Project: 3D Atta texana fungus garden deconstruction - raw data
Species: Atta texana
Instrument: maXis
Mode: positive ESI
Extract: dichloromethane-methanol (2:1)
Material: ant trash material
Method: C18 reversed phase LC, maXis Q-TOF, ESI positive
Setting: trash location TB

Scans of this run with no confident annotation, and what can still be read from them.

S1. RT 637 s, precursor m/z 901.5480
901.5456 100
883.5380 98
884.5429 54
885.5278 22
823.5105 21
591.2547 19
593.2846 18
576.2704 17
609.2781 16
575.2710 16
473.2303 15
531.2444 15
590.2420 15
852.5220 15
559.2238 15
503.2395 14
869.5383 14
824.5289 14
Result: Tentative composition C55H73N4O7+. A better scan would help confirm this. Estimated probability 0.69.
Peak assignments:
  m/z 503.2395 C29H33N3O5+•
  m/z 559.2238 C35H31N2O5+
  m/z 576.2704 C32H38N3O7+
  m/z 590.2420 C36H34N2O6+•
  m/z 823.5105 C50H69N3O7+•
  m/z 852.5220 C54H68N4O5+•
  m/z 883.5380 C55H71N4O6+ loss of H2O
  m/z 884.5429 C55H72N4O6+•
  m/z 885.5278 C55H71N3O7+•
  m/z 901.5456 C55H73N4O7+ (precursor)

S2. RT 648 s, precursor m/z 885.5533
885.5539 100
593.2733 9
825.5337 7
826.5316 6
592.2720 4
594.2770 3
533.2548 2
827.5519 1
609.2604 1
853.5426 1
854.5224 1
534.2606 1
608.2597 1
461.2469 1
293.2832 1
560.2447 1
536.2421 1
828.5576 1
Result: Tentative composition C55H73N4O6+. A better scan would help confirm this. Estimated probability 0.76.
Peak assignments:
  m/z 293.2832 C20H37O+
  m/z 461.2469 C33H33O2+
  m/z 533.2548 C33H33N4O3+
  m/z 536.2421 C34H34NO5+
  m/z 560.2447 C36H34NO5+
  m/z 592.2720 C37H38NO6+
  m/z 593.2733 C35H37N4O5+
  m/z 608.2597 C35H36N4O6+•
  m/z 825.5337 C53H69N4O4+ loss of C2H4O2
  m/z 885.5539 C55H73N4O6+ (precursor)
Possible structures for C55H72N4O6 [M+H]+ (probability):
  C=CC1=C(C)C2=NC1=CC1=NC(=C(CC)C1=CO)C=C1N=C3C(=C1C)C(=O)C(C(=O)OC)C3=C1NC(=C2)C(C)C1CCC(=O)OCC=C(C)CCCC(C)CCCC(C)CCCC(C)C 8%
  C=CC1=C(C)C2=NC1=CC1=NC(=C(CC)C1=CO)C=c1[nH]c3c(c1C)C(=O)C(C(=O)OC)C=3C1=NC(=C2)C(C)C1CCC(=O)OCC=C(C)CCCC(C)CCCC(C)CCCC(C)C 7%
  CCC1c2cc3[nH]c4c(c3C)C(=O)C(C(=O)OC)=c4c3nc(cc4[nH]c(cc(n2)C1C)c(=C(C)O)c4C)C(C)C3CCC(=O)OCC=C(C)CCCC(C)CCC=C(C)CCC=C(C)C 6%
  CCC1c2cc3[nH]c4c(c5nc(cc6[nH]c(cc(n2)C1C)c(C(C)=O)c6C)C(C)C5CCC(=O)OCC=C(C)CCCC(C)CCC=C(C)CCC=C(C)C)C(C(=O)OC)=C(O)c4c3C 6%
  other 73%

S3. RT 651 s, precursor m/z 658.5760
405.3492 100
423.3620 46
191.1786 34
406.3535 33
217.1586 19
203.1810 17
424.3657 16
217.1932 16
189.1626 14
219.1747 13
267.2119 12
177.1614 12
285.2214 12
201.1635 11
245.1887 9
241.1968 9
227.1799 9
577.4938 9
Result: Tentative composition C42H76NO4+. A better scan would help confirm this. Much of the strong signal is not assigned to this ion.

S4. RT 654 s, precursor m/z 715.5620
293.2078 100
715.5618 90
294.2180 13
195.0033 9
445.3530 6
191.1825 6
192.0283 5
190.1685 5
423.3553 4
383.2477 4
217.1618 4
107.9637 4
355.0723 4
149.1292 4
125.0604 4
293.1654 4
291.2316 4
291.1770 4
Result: Tentative composition C46H76NaO4+. A better scan would help confirm this. Estimated probability 0.72.
Peak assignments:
  m/z 293.2078 C16H30NaO3+
  m/z 294.2180 C18H30O3+•
  m/z 715.5618 C46H76NaO4+ (precursor)

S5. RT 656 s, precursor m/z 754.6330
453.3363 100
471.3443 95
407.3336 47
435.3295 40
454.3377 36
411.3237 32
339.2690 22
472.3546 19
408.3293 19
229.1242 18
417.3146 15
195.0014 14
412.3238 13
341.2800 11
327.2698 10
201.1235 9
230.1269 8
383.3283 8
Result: C48H84NO5+; most likely C48H80O5 as [M+NH4]+. No structure assigned. Estimated probability 0.78.
Peak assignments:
  m/z 339.2690 C24H35O+
  m/z 411.3237 C28H43O2+
  m/z 453.3363 C30H45O3+
  m/z 471.3443 C30H47O4+
  m/z 472.3546 C30H48O4+•
Possible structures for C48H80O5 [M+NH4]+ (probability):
  CCCCCCCCCCCCCCCCCC(=O)OC1CCC2(C)C(CCC3(C)C2C(=O)C=C2C4CC(C)(C(=O)O)CCC4(C)CCC23C)C1(C)C 23%
  other 77%

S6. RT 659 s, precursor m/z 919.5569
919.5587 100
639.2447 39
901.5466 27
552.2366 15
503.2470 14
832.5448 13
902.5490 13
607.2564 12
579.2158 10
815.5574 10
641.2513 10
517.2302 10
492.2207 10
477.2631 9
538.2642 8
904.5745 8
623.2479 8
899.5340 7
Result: C55H75N4O8+; most likely C55H74N4O8 as [M+H]+. No structure assigned. A better scan would help confirm this. Estimated probability 0.74.
Peak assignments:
  m/z 538.2642 C30H38N2O7+•
  m/z 552.2366 C34H34NO6+
  m/z 607.2564 C35H35N4O6+
  m/z 623.2479 C35H35N4O7+
  m/z 639.2447 C35H35N4O8+
  m/z 901.5466 C55H73N4O7+ loss of H2O
  m/z 919.5587 C55H75N4O8+ (precursor)
Possible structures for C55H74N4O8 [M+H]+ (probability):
  C=CC1=C(C)C2=NC1=CC1=NC(=C(CC)C1=CO)C=C1N=C(C(C(=O)O)=C1C)C(C(O)(O)C(C)=O)=C1NC(=C2)C(C)C1CCC(=O)OCC=C(C)CCCC(C)CCCC(C)CCCC(C)C 22%
  CCc1c(C=O)c2cc3[nH]c(cc4nc(c5c6nc(cc1[nH]2)C(C)=C6C(=O)C5C(=O)OC)C(CCC(=O)OCC=C(C)CCCC(C)CCCC(C)CCCC(C)C)C4C)c(C)c3C(O)CO (in silico) 3%
  other 75%

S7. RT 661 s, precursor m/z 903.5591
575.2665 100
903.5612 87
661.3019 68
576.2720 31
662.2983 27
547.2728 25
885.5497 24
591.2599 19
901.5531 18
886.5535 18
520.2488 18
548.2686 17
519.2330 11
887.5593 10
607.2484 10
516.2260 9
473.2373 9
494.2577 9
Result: Tentative composition C55H75N4O7+. A better scan would help confirm this. Estimated probability 0.73.
Peak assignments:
  m/z 473.2373 C24H33N4O6+
  m/z 494.2577 C35H32N3+
  m/z 516.2260 C33H30N3O3+
  m/z 520.2488 C34H34NO4+
  m/z 547.2728 C36H37NO4+•
  m/z 548.2686 C35H36N2O4+•
  m/z 575.2665 C35H35N4O4+
  m/z 591.2599 C35H35N4O5+
  m/z 661.3019 C39H41N4O6+
  m/z 662.2983 C40H42N2O7+•
  m/z 885.5497 C55H73N4O6+ loss of H2O
  m/z 903.5612 C55H75N4O7+ (precursor)

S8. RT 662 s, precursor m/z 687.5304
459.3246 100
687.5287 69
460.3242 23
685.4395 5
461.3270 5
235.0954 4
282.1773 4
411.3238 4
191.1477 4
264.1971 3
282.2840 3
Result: C44H72NaO4+; most likely C44H72O4 as [M+Na]+. No structure assigned. This ion alone may not settle the call. Estimated probability 0.72.
Peak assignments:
  m/z 235.0954 C13H15O4+
  m/z 459.3246 C30H44NaO2+
  m/z 687.5287 C44H72NaO4+ (precursor)
